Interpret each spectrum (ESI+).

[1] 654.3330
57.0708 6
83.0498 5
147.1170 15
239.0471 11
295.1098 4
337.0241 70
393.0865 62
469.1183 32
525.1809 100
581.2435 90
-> Likely CC(C)(C)c1ccc(OP2(=O)OCC3(CO2)COP(=O)(Oc2ccc(C(C)(C)C)cc2C(C)(C)C)OC3)c(C(C)(C)C)c1 (C33H50O8P2, [M+NH4]+). Class: Organic phosphoric acids and derivatives. (p = 0.72). Retention time: 1.4 min. CE 35.
Peak assignments: 57.0708 = C4H9+ from *C(C)(C)C; 83.0498 = C5H7O+; 147.1170 = C11H15+; 337.0241 = C11H15O8P2+; 393.0865 = C15H23O8P2+; 469.1183 = C21H27O8P2+ (C12H27N lost); 525.1809 = C25H35O8P2+ (C8H19N lost); 581.2435 = C29H43O8P2+ (C4H11N lost)
Candidates for C33H50O8P2 [M+NH4]+, with the chance of each: CC(C)(C)c1ccc(OP2(=O)OCC3(CO2)COP(=O)(Oc2ccc(C(C)(C)C)cc2C(C)(C)C)OC3)c(C(C)(C)C)c1 (0.72); none of these (0.28)

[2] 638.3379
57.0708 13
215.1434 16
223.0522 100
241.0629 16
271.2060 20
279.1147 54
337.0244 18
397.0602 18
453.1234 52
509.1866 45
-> C33H54NO7P2+; most likely C33H50O7P2 as [M+NH4]+. No structure assigned. A better scan would help confirm this. (p = 0.80). Retention time: 1.4 min. CE 35.
Peak assignments: 57.0708 = C4H9+; 215.1434 = C15H19O+; 223.0522 = C11H12O3P+; 241.0629 = C11H14O4P+; 271.2060 = C19H27O+; 397.0602 = C17H19O7P2+; 453.1234 = C21H27O7P2+ (C12H27N lost); 509.1866 = C25H35O7P2+ (C8H19N lost)
Candidates for C33H50O7P2 [M+NH4]+, with the chance of each: CC(C)(C)c1ccc(OP2OCC3(CO2)COP(=O)(Oc2ccc(C(C)(C)C)cc2C(C)(C)C)OC3)c(C(C)(C)C)c1 (0.44); none of these (0.56)

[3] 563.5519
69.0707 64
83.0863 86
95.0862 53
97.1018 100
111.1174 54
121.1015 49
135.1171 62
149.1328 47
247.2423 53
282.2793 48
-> Likely the lipid FA 18:1 amide (C18H35NO, [2M+H]+). Another ion of the same compound would help confirm this. (p = 0.70). Retention time: 1.5 min. CE 35.
Peak assignments: 69.0707 = C5H9+; 83.0863 = C6H11+; 95.0862 = C7H11+; 97.1018 = C7H13+; 111.1174 = C8H15+; 121.1015 = C9H13+; 135.1171 = C10H15+; 149.1328 = C11H17+; 247.2423 = C18H31+; 282.2793 = C18H36NO+

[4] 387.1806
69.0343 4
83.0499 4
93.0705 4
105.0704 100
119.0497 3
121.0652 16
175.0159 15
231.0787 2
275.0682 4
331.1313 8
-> C22H27O6+; most likely C22H26O6 as [M+H]+. No structure assigned. (p = 0.76). Retention time: 1.5 min. CE 35.
Peak assignments: 93.0705 = C7H9+; 105.0704 = C8H9+; 121.0652 = C8H9O+
Candidates for C22H26O6 [M+H]+, with the chance of each: Cc1ccc(C2OC3COC(c4ccc(C)cc4)OC3C(C(O)CO)O2)cc1 (0.51); Cc1ccc(C2OCC(C(O)C(O)C3COC(c4ccc(C)cc4)O3)O2)cc1 (0.05); none of these (0.44)

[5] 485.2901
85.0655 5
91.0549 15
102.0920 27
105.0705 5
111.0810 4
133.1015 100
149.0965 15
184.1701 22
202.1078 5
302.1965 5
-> Likely CCCc1ccc(C2OC(C(O)CO)C3OC(c4ccc(CCC)cc4)OC(CCC)C3O2)cc1 (C29H40O6, [M+H]+). Class: Benzene and substituted derivatives. (p = 0.70). Retention time: 1.6 min. CE 35.
Peak assignments: 85.0655 = C5H9O+; 91.0549 = C7H7+ benzyl/tropylium; 105.0705 = C8H9+; 111.0810 = C7H11O+; 133.1015 = C10H13+; 149.0965 = C10H13O+
Candidates for C29H40O6 [M+H]+, with the chance of each: CCCc1ccc(C2OC(C(O)CO)C3OC(c4ccc(CCC)cc4)OC(CCC)C3O2)cc1 (0.70); none of these (0.30)

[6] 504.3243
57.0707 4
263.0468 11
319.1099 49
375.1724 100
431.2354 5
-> Tentatively CC(C)(C)c1cc2c(c(C(C)(C)C)c1)OP(=O)(O)Oc1c(cc(C(C)(C)C)cc1C(C)(C)C)C2 (C29H43O4P, [M+NH4]+). (p = 0.61). Retention time: 1.7 min. CE 35.
Peak assignments: 57.0707 = C4H9+; 263.0468 = C13H12O4P+; 319.1099 = C17H20O4P+ (C12H27N lost); 375.1724 = C21H28O4P+ (C8H19N lost); 431.2354 = C25H36O4P+ (C4H11N lost)
Candidates for C29H43O4P [M+NH4]+, with the chance of each: CC(C)(C)c1cc2c(c(C(C)(C)C)c1)OP(=O)(O)Oc1c(cc(C(C)(C)C)cc1C(C)(C)C)C2 (0.61); none of these (0.39)

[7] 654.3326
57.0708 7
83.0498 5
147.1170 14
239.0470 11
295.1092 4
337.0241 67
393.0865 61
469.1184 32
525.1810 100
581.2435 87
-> Likely CC(C)(C)c1ccc(OP2(=O)OCC3(CO2)COP(=O)(Oc2ccc(C(C)(C)C)cc2C(C)(C)C)OC3)c(C(C)(C)C)c1 (C33H50O8P2, [M+NH4]+). Class: Organic phosphoric acids and derivatives. (p = 0.72). Retention time: 1.7 min. CE 35.
Peak assignments: 57.0708 = C4H9+ from *C(C)(C)C; 83.0498 = C5H7O+; 147.1170 = C11H15+; 337.0241 = C11H15O8P2+; 393.0865 = C15H23O8P2+; 469.1184 = C21H27O8P2+ (C12H27N lost); 525.1810 = C25H35O8P2+ (C8H19N lost); 581.2435 = C29H43O8P2+ (C4H11N lost)
Candidates for C33H50O8P2 [M+NH4]+, with the chance of each: CC(C)(C)c1ccc(OP2(=O)OCC3(CO2)COP(=O)(Oc2ccc(C(C)(C)C)cc2C(C)(C)C)OC3)c(C(C)(C)C)c1 (0.72); none of these (0.28)

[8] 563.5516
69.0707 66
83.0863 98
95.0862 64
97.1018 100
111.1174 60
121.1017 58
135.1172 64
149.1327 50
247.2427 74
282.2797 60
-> Composition C36H71N2O2+; not identified further. A better scan would help confirm this. (p = 0.98). Retention time: 1.8 min. CE 35.
Peak assignments: 69.0707 = C5H9+; 83.0863 = C6H11+; 95.0862 = C7H11+; 97.1018 = C7H13+; 111.1174 = C8H15+; 121.1017 = C9H13+; 135.1172 = C10H15+; 149.1327 = C11H17+; 247.2427 = C18H31+; 282.2797 = C18H36NO+

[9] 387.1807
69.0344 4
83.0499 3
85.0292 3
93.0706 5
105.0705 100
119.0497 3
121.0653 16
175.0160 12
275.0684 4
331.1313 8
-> C22H27O6+; most likely C22H26O6 as [M+H]+. No structure assigned. (p = 0.76). Retention time: 2.0 min. CE 35.
Peak assignments: 93.0706 = C7H9+; 105.0705 = C8H9+; 121.0653 = C8H9O+
Candidates for C22H26O6 [M+H]+, with the chance of each: Cc1ccc(C2OC3COC(c4ccc(C)cc4)OC3C(C(O)CO)O2)cc1 (0.51); Cc1ccc(C2OCC(C(O)C(O)C3COC(c4ccc(C)cc4)O3)O2)cc1 (0.05); none of these (0.44)

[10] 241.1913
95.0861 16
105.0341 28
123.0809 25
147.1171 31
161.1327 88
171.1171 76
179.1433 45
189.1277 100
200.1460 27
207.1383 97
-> Ion formula probably C13H25N2O2+. The call may need more than this one scan. (p = 0.65). Retention time: 2.0 min. CE 35.
Peak assignments: 95.0861 = C7H11+ (C6H14N2O2 lost); 105.0341 = C7H5O+ (C6H20N2O lost); 123.0809 = C8H11O+ (C5H14N2O lost); 147.1171 = C11H15+ (C2H10N2O2 lost); 161.1327 = C12H17+ (CH8N2O2 lost); 179.1433 = C12H19O+ (CH6N2O lost)

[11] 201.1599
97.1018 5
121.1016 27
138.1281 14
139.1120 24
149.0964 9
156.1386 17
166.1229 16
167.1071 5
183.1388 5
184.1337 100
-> Tentatively decanediamide, NC(=O)CCCCCCCCC(N)=O (C10H20N2O2, [M+H]+). Class: Fatty Acyls. (p = 0.63). Retention time: 2.0 min. CE 35.
Peak assignments: 97.1018 = C7H13+ (C3H8N2O2 lost); 121.1016 = C9H13+ (CH8N2O2 lost); 138.1281 = C9H16N+ (CH5NO2 lost); 139.1120 = C9H15O+ (CH6N2O lost); 156.1386 = C9H18NO+ (CH3NO lost); 166.1229 = C10H16NO+ (H2O + NH3 lost); 184.1337 = C10H18NO2+ (NH3 lost)
Candidates for C10H20N2O2 [M+H]+, with the chance of each: decanediamide, NC(=O)CCCCCCCCC(N)=O (0.63); 2-methylnonanediamide, CC(CCCCCCC(N)=O)C(N)=O (0.03); none of these (0.34)

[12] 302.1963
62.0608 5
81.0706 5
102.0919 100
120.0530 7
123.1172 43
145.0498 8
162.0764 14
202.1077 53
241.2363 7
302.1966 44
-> [M+H]+ of C15H27NO5; a weak lead is CC1(C)CC(OC(=O)CCC(=O)O)CC(C)(C)N1CCO or something close to it. (p = 0.50). Retention time: 2.0 min. CE 35.
Peak assignments: 62.0608 = C2H8NO+; 81.0706 = C6H9+; 102.0919 = C5H12NO+; 123.1172 = C9H15+ (C6H13NO5 lost); 145.0498 = C6H9O4+ (C9H19NO lost); 162.0764 = C6H12NO4+ (C9H16O lost); 202.1077 = C9H16NO4+ (C6H12O lost); 302.1966 = C15H28NO5+ precursor
Candidates for C15H27NO5 [M+H]+, with the chance of each: CC1(C)CC(O)CC(C)(C)N1CCOC(=O)CCC(=O)O (0.30); CC1(C)CC(OC(=O)CCC(=O)O)CC(C)(C)N1CCO (0.30); none of these (0.40)

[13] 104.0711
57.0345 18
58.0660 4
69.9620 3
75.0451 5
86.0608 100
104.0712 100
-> [M+H]+ of C4H9NO2; a weak lead is 3-aminoisobutanoic acid, CC(CN)C(=O)O or something close to it. (p = 0.70). Retention time: 2.1 min. CE 35.
Peak assignments: 57.0345 = C3H5O+ (CH5NO lost); 58.0660 = C3H8N+ (CH2O2 lost); 75.0451 = C3H7O2+ (CH3N lost); 86.0608 = C4H8NO+ (H2O lost); 104.0712 = C4H10NO2+ precursor
Candidates for C4H9NO2 [M+H]+, with the chance of each: 3-aminoisobutanoic acid, CC(CN)C(=O)O (0.40); none of these (0.60)

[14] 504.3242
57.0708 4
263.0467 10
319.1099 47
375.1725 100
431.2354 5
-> Tentatively CC(C)(C)c1cc2c(c(C(C)(C)C)c1)OP(=O)(O)Oc1c(cc(C(C)(C)C)cc1C(C)(C)C)C2 (C29H43O4P, [M+NH4]+). (p = 0.62). Retention time: 2.1 min. CE 35.
Peak assignments: 263.0467 = C13H12O4P+; 319.1099 = C17H20O4P+ (C12H27N lost); 375.1725 = C21H28O4P+ (C8H19N lost); 431.2354 = C25H36O4P+ (C4H11N lost)
Candidates for C29H43O4P [M+NH4]+, with the chance of each: CC(C)(C)c1cc2c(c(C(C)(C)C)c1)OP(=O)(O)Oc1c(cc(C(C)(C)C)cc1C(C)(C)C)C2 (0.62); none of these (0.38)

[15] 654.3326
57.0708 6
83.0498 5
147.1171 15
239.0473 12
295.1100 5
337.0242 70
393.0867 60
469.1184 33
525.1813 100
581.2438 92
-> Likely CC(C)(C)c1ccc(OP2(=O)OCC3(CO2)COP(=O)(Oc2ccc(C(C)(C)C)cc2C(C)(C)C)OC3)c(C(C)(C)C)c1 (C33H50O8P2, [M+NH4]+). Class: Organic phosphoric acids and derivatives. (p = 0.72). Retention time: 2.1 min. CE 35.
Peak assignments: 57.0708 = C4H9+ from *C(C)(C)C; 83.0498 = C5H7O+; 147.1171 = C11H15+; 239.0473 = C11H12O4P+; 337.0242 = C11H15O8P2+; 393.0867 = C15H23O8P2+; 469.1184 = C21H27O8P2+ (C12H27N lost); 525.1813 = C25H35O8P2+ (C8H19N lost); 581.2438 = C29H43O8P2+ (C4H11N lost)
Candidates for C33H50O8P2 [M+NH4]+, with the chance of each: CC(C)(C)c1ccc(OP2(=O)OCC3(CO2)COP(=O)(Oc2ccc(C(C)(C)C)cc2C(C)(C)C)OC3)c(C(C)(C)C)c1 (0.72); none of these (0.28)

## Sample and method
Sample origin: Mus musculus
MS platform: Thermo Q Exactive Orbitrap
Preparation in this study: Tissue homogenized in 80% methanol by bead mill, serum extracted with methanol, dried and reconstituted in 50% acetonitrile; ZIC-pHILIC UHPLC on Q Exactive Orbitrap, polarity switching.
Treatment: 13C-glucose infusion of dam for 3 hours
Time: embryonic day 12
Genotype: Akita diabetic dam
Health: diabetic pregnancy (hyperglycemic)
Material: fetal heart
Title: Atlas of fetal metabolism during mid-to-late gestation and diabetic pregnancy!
